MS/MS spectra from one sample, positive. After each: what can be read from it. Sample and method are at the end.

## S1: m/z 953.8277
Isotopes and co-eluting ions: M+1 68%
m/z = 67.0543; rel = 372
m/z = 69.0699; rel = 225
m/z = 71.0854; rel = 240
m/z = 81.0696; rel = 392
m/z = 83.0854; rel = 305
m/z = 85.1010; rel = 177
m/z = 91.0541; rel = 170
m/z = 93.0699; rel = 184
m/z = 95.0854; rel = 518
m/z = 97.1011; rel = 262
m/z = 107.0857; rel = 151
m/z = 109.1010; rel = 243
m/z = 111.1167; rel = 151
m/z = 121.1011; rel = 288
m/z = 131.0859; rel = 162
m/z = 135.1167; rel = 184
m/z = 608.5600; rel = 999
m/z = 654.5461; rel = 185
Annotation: By mass alone: 135.1167 C10H15+, 131.0859 C10H11+, 121.1011 C9H13+, 111.1167 C8H15+, 109.1010 C8H13+, 107.0857 C8H11+, 97.1011 C7H13+, 95.0854 C7H11+, 93.0699 C7H9+, 91.0541 C7H7+, 85.1010 C6H13+, 83.0854 C6H11+, 81.0696 C6H9+, 71.0854 C5H11+, 69.0699 C5H9+, 67.0543 C5H7+. Possible markers: 91.0541 (benzyl or tropylium). No confident formula. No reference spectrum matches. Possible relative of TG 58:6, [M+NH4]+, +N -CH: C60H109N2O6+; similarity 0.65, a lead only. tR 23.8 min.

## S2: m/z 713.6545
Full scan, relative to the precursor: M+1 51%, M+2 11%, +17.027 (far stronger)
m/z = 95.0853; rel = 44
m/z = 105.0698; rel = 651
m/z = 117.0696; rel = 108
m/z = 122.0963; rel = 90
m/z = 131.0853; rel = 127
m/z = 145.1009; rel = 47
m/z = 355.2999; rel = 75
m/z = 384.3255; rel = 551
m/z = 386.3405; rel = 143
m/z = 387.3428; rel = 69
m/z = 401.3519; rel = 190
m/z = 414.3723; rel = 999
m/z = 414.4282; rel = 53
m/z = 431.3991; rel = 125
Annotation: Candidate ion formulas, none certain: C46H85N2O3+, score 0.64. If right, neutral C46H84N2O3, [M+H]+. Assuming C46H85N2O3+: fragment formulas: 431.3991 C28H51N2O+, 414.4282 C26H56NO2+, 414.3723 C28H48NO+, 401.3519 C26H45N2O+, 386.3405 C26H44NO+, 384.3255 C26H42NO+, 355.2999 C25H39O+, 145.1009 C11H13+, 131.0853 C10H11+, 122.0963 C8H12N+, 117.0696 C9H9+, 105.0698 C8H9+, 95.0853 C7H11+. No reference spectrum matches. tR 24.0 min.

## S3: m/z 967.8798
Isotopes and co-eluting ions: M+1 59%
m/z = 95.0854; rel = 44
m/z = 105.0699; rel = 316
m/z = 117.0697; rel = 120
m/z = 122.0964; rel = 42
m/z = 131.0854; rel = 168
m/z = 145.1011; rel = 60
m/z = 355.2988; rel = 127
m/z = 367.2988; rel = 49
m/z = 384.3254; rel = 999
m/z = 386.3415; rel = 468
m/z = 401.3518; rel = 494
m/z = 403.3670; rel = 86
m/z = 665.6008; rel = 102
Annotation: By mass alone: 145.1011 C11H13+, 131.0854 C10H11+, 117.0697 C9H9+, 105.0699 C8H9+. No confident formula. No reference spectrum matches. tR 23.6 min.

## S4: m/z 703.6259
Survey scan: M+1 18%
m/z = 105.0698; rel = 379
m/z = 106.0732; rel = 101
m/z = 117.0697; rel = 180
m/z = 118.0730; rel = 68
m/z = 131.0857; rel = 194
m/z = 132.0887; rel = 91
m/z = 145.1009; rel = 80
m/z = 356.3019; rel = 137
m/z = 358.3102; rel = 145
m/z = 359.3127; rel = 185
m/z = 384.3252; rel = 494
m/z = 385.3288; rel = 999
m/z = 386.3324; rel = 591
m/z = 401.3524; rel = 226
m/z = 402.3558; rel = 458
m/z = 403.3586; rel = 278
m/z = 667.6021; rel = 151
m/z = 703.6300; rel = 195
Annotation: Losses from the precursor: 2 H2O to 667.6021. By mass alone: 145.1009 C11H13+, 131.0857 C10H11+, 117.0697 C9H9+, 105.0698 C8H9+. No confident formula. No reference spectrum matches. tR 23.6 min.

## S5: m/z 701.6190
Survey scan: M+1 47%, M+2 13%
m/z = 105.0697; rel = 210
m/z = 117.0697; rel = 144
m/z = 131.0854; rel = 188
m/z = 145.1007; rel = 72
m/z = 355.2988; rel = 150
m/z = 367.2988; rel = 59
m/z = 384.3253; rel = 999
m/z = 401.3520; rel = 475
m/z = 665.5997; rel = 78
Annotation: Tentatively CCCCCCC(O)CCCCCCCCCCC(=O)NCc1cccc(CNC(=O)CCCCCCCCCCC(O)CCCCCC)c1 or a related isomer (C44H80N2O4, [M+H]+). Likely class: Fatty Acyls. Estimated probability 0.54. tR 24.1 min.
Annotated peaks: 105.0697 C8H9+; 117.0697 C9H9+; 131.0854 C10H11+; 145.1007 C11H13+; 355.2988 C25H39O+; 367.2988 C26H39O+; 384.3253 C26H42NO+; 401.3520 C26H45N2O+; 665.5997 C44H77N2O2+ (2 H2O lost)
Possible structures for C44H80N2O4 [M+H]+ (probability): CCCCCCC(O)CCCCCCCCCCC(=O)NCc1cccc(CNC(=O)CCCCCCCCCCC(O)CCCCCC)c1, p=0.54; none of these, p=0.46

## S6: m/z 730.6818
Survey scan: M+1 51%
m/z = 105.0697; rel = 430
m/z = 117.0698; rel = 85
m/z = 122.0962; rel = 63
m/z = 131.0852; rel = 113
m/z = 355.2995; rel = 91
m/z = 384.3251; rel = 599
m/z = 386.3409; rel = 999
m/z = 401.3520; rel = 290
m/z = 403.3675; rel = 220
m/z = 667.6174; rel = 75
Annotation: By mass alone: 131.0852 C10H11+, 122.0962 C8H12N+, 117.0698 C9H9+, 105.0697 C8H9+. Candidate ion formulas, none certain: C44H93NO4P+, score 0.16; C46H88N3O3+, score 0.13. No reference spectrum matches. tR 23.9 min.

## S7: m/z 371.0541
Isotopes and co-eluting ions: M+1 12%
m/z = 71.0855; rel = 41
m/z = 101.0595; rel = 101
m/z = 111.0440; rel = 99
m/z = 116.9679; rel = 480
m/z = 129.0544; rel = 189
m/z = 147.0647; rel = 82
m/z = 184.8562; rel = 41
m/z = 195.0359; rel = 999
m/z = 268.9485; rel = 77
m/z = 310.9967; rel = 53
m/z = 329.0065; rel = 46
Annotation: Likely metal adduct ion. Estimated probability 0.78. tR 24.0 min.

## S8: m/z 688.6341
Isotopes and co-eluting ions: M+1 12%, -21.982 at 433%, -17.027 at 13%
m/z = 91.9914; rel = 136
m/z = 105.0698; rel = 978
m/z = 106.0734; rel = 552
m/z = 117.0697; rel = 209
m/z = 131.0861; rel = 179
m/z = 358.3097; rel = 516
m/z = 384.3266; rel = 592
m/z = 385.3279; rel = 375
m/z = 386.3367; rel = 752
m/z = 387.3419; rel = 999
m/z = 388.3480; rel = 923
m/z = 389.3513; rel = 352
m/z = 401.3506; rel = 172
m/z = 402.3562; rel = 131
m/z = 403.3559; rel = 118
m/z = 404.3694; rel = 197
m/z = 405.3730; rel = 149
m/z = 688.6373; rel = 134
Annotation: By mass alone: 131.0861 C10H11+, 117.0697 C9H9+, 105.0698 C8H9+. No confident formula. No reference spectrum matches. tR 24.1 min.

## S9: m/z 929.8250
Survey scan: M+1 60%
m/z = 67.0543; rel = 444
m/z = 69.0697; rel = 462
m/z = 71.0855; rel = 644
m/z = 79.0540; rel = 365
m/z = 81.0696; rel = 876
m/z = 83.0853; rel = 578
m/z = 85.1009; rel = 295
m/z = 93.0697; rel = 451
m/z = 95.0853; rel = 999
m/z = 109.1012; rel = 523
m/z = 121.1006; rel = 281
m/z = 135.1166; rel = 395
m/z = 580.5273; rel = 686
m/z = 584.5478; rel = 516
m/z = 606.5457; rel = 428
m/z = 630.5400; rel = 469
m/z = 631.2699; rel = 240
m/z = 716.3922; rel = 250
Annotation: By mass alone: 135.1166 C10H15+, 121.1006 C9H13+, 109.1012 C8H13+, 95.0853 C7H11+, 93.0697 C7H9+, 85.1009 C6H13+, 83.0853 C6H11+, 81.0696 C6H9+, 79.0540 C6H7+, 71.0855 C5H11+, 69.0697 C5H9+, 67.0543 C5H7+. No confident formula. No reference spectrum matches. tR 23.8 min.

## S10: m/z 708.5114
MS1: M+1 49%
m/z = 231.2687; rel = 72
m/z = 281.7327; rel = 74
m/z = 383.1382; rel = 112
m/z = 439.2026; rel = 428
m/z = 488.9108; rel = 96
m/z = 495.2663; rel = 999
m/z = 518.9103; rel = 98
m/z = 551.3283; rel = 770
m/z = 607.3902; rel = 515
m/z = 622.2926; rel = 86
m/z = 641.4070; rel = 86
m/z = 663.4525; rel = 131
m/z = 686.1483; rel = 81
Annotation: Losses from the precursor: C2H7N to 663.4525. Candidate ion formulas, none certain: C44H71NO4P+, score 0.30. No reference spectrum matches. tR 23.9 min.

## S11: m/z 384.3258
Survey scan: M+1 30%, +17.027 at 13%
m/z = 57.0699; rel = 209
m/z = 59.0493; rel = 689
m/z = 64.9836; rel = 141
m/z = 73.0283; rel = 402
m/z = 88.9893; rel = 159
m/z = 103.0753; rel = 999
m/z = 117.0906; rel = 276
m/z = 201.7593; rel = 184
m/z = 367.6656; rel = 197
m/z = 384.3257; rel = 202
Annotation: By mass alone: 103.0753 C5H11O2+, 73.0283 C3H5O2+, 59.0493 C3H7O+, 57.0699 C4H9+. No confident formula. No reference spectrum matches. tR 24.0 min.

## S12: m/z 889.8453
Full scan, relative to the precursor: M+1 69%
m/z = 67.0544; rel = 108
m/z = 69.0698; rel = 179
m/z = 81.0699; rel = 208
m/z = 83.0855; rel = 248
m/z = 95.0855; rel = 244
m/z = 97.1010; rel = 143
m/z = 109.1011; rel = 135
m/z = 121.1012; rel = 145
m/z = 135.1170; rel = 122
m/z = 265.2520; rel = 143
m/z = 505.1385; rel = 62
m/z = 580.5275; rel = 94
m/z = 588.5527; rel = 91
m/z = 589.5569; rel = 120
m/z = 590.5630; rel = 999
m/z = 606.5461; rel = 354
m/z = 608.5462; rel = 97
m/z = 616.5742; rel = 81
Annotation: By mass alone: 135.1170 C10H15+, 121.1012 C9H13+, 109.1011 C8H13+, 97.1010 C7H13+, 95.0855 C7H11+, 83.0855 C6H11+, 81.0699 C6H9+, 69.0698 C5H9+, 67.0544 C5H7+. No confident formula. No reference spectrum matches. tR 24.1 min.

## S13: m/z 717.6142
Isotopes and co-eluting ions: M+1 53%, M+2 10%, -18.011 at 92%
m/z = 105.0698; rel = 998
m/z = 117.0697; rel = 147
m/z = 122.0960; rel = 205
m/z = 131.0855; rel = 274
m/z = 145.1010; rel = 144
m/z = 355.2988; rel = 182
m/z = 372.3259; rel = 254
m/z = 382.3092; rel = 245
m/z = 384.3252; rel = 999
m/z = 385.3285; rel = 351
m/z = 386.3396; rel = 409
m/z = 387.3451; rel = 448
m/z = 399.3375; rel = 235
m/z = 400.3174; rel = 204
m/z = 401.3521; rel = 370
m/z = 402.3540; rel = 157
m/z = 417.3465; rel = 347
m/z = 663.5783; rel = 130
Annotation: By mass alone: 145.1010 C11H13+, 131.0855 C10H11+, 122.0960 C8H12N+, 117.0697 C9H9+, 105.0698 C8H9+. No confident formula. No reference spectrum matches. tR 23.9 min.

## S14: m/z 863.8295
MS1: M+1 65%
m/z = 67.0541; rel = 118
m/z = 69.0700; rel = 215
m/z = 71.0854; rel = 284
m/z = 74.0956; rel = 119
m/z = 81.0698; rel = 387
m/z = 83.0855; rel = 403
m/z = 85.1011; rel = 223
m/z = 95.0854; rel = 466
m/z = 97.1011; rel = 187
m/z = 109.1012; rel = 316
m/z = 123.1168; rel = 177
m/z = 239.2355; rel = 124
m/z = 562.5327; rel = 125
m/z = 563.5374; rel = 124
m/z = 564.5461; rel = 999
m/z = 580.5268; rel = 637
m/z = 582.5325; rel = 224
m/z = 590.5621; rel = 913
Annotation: By mass alone: 123.1168 C9H15+, 109.1012 C8H13+, 97.1011 C7H13+, 95.0854 C7H11+, 85.1011 C6H13+, 83.0855 C6H11+, 81.0698 C6H9+, 74.0956 C4H12N+, 71.0854 C5H11+, 69.0700 C5H9+, 67.0541 C5H7+. No confident formula. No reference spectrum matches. tR 24.2 min.

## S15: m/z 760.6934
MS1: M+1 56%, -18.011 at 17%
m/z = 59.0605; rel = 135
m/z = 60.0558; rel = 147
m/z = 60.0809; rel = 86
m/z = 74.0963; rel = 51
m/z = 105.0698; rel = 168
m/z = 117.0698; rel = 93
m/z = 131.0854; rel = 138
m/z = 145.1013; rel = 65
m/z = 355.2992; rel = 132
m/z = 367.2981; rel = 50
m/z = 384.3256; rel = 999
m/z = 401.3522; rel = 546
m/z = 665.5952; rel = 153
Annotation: By mass alone: 145.1013 C11H13+, 131.0854 C10H11+, 117.0698 C9H9+, 105.0698 C8H9+, 74.0963 C4H12N+, 60.0809 C3H10N+, 59.0605 C2H7N2+. No confident formula. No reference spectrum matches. tR 23.5 min.

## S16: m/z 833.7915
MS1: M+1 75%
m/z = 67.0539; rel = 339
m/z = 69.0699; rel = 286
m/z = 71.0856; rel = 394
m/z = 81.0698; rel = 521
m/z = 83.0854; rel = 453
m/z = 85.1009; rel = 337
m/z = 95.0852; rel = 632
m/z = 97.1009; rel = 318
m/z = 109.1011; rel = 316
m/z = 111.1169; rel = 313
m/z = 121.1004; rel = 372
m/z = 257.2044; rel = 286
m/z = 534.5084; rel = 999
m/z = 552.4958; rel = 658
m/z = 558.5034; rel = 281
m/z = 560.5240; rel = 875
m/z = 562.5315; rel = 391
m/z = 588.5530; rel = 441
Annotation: By mass alone: 121.1004 C9H13+, 111.1169 C8H15+, 109.1011 C8H13+, 97.1009 C7H13+, 95.0852 C7H11+, 85.1009 C6H13+, 83.0854 C6H11+, 81.0698 C6H9+, 71.0856 C5H11+, 69.0699 C5H9+, 67.0539 C5H7+. No confident formula. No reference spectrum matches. tR 23.5 min.

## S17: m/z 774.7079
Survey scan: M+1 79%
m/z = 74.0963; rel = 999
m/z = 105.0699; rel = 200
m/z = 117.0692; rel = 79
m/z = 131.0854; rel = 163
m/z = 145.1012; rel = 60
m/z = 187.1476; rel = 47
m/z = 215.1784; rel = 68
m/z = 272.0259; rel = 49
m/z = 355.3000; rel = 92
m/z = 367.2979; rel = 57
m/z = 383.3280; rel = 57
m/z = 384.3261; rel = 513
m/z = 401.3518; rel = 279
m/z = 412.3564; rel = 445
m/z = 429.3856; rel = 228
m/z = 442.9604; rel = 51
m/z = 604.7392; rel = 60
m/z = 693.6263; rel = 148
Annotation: By mass alone: 145.1012 C11H13+, 131.0854 C10H11+, 117.0692 C9H9+, 105.0699 C8H9+, 74.0963 C4H12N+. No confident formula. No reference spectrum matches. tR 24.0 min.

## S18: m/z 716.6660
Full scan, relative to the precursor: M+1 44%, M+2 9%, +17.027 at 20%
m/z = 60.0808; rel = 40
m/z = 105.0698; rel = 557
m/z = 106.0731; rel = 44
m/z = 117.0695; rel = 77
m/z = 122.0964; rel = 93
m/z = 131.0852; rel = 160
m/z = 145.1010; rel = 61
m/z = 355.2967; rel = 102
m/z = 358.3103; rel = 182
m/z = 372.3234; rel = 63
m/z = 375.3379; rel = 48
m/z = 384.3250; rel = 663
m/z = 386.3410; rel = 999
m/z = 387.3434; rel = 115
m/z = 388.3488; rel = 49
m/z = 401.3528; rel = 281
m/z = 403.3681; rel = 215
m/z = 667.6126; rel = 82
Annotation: By mass alone: 145.1010 C11H13+, 131.0852 C10H11+, 122.0964 C8H12N+, 117.0695 C9H9+, 105.0698 C8H9+. Candidate ion formulas, none certain: C45H86N3O3+, score 0.31. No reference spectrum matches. tR 23.7 min.

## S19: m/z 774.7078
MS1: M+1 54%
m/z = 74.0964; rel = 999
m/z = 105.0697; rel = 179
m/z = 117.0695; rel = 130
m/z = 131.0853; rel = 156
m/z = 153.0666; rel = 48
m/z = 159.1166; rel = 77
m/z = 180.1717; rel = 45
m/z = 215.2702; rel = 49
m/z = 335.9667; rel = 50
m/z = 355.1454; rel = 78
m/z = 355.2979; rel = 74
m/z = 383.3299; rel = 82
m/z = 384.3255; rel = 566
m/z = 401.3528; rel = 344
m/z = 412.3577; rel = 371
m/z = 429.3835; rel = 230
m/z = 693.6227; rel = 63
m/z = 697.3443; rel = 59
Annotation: By mass alone: 159.1166 C12H15+, 131.0853 C10H11+, 117.0695 C9H9+, 105.0697 C8H9+, 74.0964 C4H12N+. No confident formula. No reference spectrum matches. tR 23.7 min.

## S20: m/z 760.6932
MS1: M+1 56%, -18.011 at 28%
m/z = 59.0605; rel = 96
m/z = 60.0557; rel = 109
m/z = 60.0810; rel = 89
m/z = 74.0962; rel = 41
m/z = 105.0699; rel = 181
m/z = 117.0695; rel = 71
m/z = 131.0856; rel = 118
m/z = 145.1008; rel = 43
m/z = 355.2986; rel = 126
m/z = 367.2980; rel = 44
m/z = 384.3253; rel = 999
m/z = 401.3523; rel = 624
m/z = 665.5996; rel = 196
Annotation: By mass alone: 131.0856 C10H11+, 117.0695 C9H9+, 105.0699 C8H9+, 60.0810 C3H10N+, 59.0605 C2H7N2+. No confident formula. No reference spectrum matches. tR 23.9 min.

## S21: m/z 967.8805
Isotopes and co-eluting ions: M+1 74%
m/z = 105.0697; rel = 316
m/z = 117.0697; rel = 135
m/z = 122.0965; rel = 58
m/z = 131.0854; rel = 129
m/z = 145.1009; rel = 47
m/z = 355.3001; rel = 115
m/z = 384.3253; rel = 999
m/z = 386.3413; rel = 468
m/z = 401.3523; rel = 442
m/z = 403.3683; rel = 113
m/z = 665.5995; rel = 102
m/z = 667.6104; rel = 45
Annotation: By mass alone: 131.0854 C10H11+, 122.0965 C8H12N+, 117.0697 C9H9+, 105.0697 C8H9+. No confident formula. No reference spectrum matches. tR 23.9 min.

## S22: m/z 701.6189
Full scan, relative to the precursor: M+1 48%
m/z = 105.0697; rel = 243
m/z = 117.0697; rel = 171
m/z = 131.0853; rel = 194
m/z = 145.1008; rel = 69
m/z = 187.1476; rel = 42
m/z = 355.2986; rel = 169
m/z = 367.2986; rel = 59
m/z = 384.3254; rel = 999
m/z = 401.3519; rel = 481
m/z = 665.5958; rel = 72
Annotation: Tentatively CCCCCCC(O)CCCCCCCCCCC(=O)NCc1cccc(CNC(=O)CCCCCCCCCCC(O)CCCCCC)c1 or a related isomer (C44H80N2O4, [M+H]+). Likely class: Fatty Acyls. Estimated probability 0.54. tR 23.7 min.
Annotated peaks: 105.0697 C8H9+; 117.0697 C9H9+; 131.0853 C10H11+; 145.1008 C11H13+; 187.1476 C14H19+; 355.2986 C25H39O+; 367.2986 C26H39O+; 384.3254 C26H42NO+; 401.3519 C26H45N2O+; 665.5958 C44H77N2O2+ (2 H2O lost)
Possible structures for C44H80N2O4 [M+H]+ (probability): CCCCCCC(O)CCCCCCCCCCC(=O)NCc1cccc(CNC(=O)CCCCCCCCCCC(O)CCCCCC)c1, p=0.54; none of these, p=0.46

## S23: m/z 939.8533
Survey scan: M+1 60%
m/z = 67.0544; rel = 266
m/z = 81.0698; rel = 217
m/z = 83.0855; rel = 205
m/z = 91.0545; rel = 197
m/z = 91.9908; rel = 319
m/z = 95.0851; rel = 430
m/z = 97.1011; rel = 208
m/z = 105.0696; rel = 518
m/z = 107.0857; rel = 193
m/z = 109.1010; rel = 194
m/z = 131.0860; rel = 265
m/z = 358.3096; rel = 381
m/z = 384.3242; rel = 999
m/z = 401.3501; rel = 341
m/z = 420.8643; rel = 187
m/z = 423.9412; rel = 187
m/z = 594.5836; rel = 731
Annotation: By mass alone: 131.0860 C10H11+, 109.1010 C8H13+, 107.0857 C8H11+, 105.0696 C8H9+, 97.1011 C7H13+, 95.0851 C7H11+, 91.0545 C7H7+, 83.0855 C6H11+, 81.0698 C6H9+, 67.0544 C5H7+. Possible markers: 91.0545 (benzyl or tropylium). No confident formula. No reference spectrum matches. tR 23.8 min.

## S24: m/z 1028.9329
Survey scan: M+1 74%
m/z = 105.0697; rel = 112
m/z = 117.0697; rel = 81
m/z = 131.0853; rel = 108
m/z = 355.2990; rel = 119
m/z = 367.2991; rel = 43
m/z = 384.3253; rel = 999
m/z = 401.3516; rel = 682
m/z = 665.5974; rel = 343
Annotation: By mass alone: 131.0853 C10H11+, 117.0697 C9H9+, 105.0697 C8H9+. No confident formula. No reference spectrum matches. tR 23.7 min.

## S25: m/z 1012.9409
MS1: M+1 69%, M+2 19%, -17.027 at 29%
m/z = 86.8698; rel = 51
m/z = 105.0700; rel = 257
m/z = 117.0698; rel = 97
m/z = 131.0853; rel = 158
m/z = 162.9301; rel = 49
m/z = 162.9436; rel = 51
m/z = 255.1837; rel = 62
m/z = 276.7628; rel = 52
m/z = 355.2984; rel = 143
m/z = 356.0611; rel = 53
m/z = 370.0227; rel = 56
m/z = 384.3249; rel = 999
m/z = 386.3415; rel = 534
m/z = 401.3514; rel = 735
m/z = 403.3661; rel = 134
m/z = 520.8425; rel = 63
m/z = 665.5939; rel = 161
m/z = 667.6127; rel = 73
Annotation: By mass alone: 131.0853 C10H11+, 117.0698 C9H9+, 105.0700 C8H9+. No confident formula. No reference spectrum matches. tR 23.9 min.

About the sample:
Source: Homo sapiens
Acquired on: Thermo Q Exactive Orbitrap
Material: lung cancer cells
Method: reversed phase C30, positive mode
Strain: A549
Time: 24 hours
Genotype: wild type
This injection: treatment: 10pc FBS and [U-13C6] glucose
Title: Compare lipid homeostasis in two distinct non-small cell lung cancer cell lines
